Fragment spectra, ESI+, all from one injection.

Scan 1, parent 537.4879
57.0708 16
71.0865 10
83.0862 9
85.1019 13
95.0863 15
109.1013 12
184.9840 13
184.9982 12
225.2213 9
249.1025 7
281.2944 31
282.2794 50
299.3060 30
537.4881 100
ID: Ion formula C34H65O4+; adduct and structure open. This scan alone may not settle the call. RT = 1340 s

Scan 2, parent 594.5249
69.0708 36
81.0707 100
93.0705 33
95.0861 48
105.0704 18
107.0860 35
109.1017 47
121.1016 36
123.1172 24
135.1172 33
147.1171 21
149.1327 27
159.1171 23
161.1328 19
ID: Likely formula C40H64O2 ([M+NH4]+, ion C40H68NO2+). RT = 1340 s.
Peak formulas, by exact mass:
69.0708 C5H9+
81.0707 C6H9+
93.0705 C7H9+
95.0861 C7H11+
105.0704 C8H9+
107.0860 C8H11+
109.1017 C8H13+
121.1016 C9H13+
123.1172 C9H15+
135.1172 C10H15+
147.1171 C11H15+
149.1327 C11H17+
159.1171 C12H15+
161.1328 C12H17+

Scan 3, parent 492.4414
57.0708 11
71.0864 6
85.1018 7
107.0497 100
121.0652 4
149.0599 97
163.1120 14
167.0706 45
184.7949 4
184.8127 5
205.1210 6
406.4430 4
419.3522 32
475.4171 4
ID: [M+NH4]+ of C31H54O3; a weak lead is octadecyl 3-(3-tert-butyl-4-hydroxyphenyl)propanoate, CCCCCCCCCCCCCCCCCCOC(=O)CCc1ccc(O)c(C(C)(C)C)c1 or something close to it. Likely class: Fatty Acyls. RT = 1342 s.
Chance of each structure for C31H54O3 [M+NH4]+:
octadecyl 3-(3-tert-butyl-4-hydroxyphenyl)propanoate, CCCCCCCCCCCCCCCCCCOC(=O)CCc1ccc(O)c(C(C)(C)C)c1, p=0.41
tetradecyl 3-(3,5-ditert-butyl-4-hydroxyphenyl)propanoate, CCCCCCCCCCCCCCOC(=O)CCc1cc(C(C)(C)C)c(O)c(C(C)(C)C)c1, p=0.04
something else, p=0.55
Peak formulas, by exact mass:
57.0708 C4H9+
71.0864 C5H11+
85.1018 C6H13+
107.0497 C7H7O+
149.0599 C9H9O2+
163.1120 C11H15O+
167.0706 C9H11O3+

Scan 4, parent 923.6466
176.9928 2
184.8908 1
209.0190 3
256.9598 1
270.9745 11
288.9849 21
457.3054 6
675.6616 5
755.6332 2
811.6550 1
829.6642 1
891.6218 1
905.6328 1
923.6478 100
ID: Ion formula C47H98NaO11P2+; adduct and structure open. RT = 1348 s

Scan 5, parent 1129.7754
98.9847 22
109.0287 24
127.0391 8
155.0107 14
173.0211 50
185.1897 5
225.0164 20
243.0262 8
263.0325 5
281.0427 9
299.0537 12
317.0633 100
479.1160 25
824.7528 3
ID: Fragments with one fitting formula: 127.0391 C6H7O3+, 109.0287 C6H5O2+. RT = 1352 s

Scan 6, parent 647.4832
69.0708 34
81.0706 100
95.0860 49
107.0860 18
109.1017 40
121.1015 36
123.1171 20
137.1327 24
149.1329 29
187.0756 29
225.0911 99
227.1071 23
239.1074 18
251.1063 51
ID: Ion formula probably C46H63O2+. RT = 1353 s.
Peak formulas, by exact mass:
69.0708 C5H9+
81.0706 C6H9+
95.0860 C7H11+
107.0860 C8H11+
109.1017 C8H13+
121.1015 C9H13+
123.1171 C9H15+
137.1327 C10H17+
149.1329 C11H17+
187.0756 C12H11O2+
225.0911 C15H13O2+
227.1071 C15H15O2+
239.1074 C16H15O2+

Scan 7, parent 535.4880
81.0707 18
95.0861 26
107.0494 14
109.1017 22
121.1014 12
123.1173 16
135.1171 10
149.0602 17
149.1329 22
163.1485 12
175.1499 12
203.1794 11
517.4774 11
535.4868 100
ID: Ion formula probably C38H63O+. RT = 1354 s.
Peak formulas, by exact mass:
81.0707 C6H9+
95.0861 C7H11+
107.0494 C7H7O+
109.1017 C8H13+
121.1014 C9H13+
123.1173 C9H15+
135.1171 C10H15+
149.1329 C11H17+
163.1485 C12H19+
175.1499 C13H19+
535.4868 C38H63O+ (precursor)

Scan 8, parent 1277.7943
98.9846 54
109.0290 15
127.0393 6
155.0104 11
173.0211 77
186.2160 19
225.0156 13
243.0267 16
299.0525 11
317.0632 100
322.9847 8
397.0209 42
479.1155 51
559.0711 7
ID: Fragments with one fitting formula: 127.0393 C6H7O3+, 109.0290 C6H5O2+. RT = 1355 s

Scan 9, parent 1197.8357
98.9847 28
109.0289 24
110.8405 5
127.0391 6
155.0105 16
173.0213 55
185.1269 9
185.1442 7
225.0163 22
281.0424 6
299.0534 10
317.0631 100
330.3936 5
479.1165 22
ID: Fragments with one fitting formula: 127.0391 C6H7O3+, 109.0289 C6H5O2+. RT = 1355 s

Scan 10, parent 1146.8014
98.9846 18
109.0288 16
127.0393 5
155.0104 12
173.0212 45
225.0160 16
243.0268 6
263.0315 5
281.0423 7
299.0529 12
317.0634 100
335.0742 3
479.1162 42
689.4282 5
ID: Fragments with one fitting formula: 127.0393 C6H7O3+, 109.0288 C6H5O2+. RT = 1356 s

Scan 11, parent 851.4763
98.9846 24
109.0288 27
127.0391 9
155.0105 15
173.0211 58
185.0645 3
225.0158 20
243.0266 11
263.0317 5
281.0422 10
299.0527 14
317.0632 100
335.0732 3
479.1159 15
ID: Fragments with one fitting formula: 127.0391 C6H7O3+, 109.0288 C6H5O2+. RT = 1356 s

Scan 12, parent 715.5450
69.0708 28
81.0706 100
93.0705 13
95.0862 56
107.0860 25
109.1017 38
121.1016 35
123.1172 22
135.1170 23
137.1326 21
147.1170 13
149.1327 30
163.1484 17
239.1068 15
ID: Ion formula probably C51H71O2+. RT = 1357 s.
Peak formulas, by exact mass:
69.0708 C5H9+
81.0706 C6H9+
93.0705 C7H9+
95.0862 C7H11+
107.0860 C8H11+
109.1017 C8H13+
121.1016 C9H13+
123.1172 C9H15+
135.1170 C10H15+
137.1326 C10H17+
147.1170 C11H15+
149.1327 C11H17+
163.1484 C12H19+

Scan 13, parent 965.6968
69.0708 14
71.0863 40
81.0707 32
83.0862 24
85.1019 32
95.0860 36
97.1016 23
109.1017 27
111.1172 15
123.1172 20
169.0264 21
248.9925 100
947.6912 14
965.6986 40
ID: Precursor loses H2O to 947.6912. Fragments with one fitting formula: 123.1172 C9H15+, 111.1172 C8H15+, 109.1017 C8H13+, 97.1016 C7H13+, 95.0860 C7H11+, 85.1019 C6H13+, 83.0862 C6H11+, 81.0707 C6H9+, 71.0863 C5H11+. RT = 1357 s

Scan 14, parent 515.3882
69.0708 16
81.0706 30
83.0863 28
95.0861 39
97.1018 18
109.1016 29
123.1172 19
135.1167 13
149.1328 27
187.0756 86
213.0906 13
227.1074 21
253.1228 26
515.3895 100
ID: Fragments with one fitting formula: 149.1328 C11H17+, 123.1172 C9H15+, 109.1016 C8H13+, 97.1018 C7H13+, 95.0861 C7H11+, 83.0863 C6H11+, 81.0706 C6H9+. RT = 1358 s

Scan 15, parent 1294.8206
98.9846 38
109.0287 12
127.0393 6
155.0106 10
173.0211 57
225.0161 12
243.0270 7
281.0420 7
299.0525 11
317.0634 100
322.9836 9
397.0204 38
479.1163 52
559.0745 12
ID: Fragments with one fitting formula: 127.0393 C6H7O3+, 109.0287 C6H5O2+. RT = 1359 s

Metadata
Organism or sample type: Halapricum desulfurican
Mass spectrometer: Q Exactive
Study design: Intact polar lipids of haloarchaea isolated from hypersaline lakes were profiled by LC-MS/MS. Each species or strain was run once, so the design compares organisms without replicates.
Sample metadata: strain: HSR12-1; material: archaeal cells, intact polar lipids
Dataset: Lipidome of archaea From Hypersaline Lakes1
